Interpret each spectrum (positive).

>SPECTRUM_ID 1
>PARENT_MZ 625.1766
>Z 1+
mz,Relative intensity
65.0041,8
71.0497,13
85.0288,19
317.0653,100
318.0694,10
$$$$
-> Small ions: 85.0288 C4H5O2+, 71.0497 C4H7O+. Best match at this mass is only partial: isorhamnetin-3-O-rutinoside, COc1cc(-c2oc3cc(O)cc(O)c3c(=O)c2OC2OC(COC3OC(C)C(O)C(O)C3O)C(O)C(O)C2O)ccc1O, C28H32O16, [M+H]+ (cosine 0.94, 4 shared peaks). Retention time: 127 s.

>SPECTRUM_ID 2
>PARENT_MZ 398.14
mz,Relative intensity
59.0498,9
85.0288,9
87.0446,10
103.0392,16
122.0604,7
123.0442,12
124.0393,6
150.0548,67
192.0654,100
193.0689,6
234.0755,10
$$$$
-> Small ions: 124.0393 C6H6NO2+, 123.0442 C7H7O2+, 122.0604 C7H8NO+, 103.0392 C4H7O3+, 87.0446 C4H7O2+, 85.0288 C4H5O2+, 59.0498 C3H7O+. Retention time: 110 s.

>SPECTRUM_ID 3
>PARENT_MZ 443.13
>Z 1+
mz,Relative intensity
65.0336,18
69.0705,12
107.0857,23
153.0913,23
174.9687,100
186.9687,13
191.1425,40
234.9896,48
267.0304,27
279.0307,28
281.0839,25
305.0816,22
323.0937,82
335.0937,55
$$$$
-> Small ions: 153.0913 C9H13O2+, 107.0857 C8H11+, 69.0705 C5H9+. Retention time: 114 s.

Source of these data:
Sample origin: Euphorbiaceae
Instrument: Q-Exactive Plus
Preparation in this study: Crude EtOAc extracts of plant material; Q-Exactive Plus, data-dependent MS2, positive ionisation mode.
Sample: setting: New Caledonia; extract: ethyl acetate; method: Q-Exactive Plus, ddMS2, positive mode; material: plant crude extract
Study: New Caledonian Euphorbiaceae part1
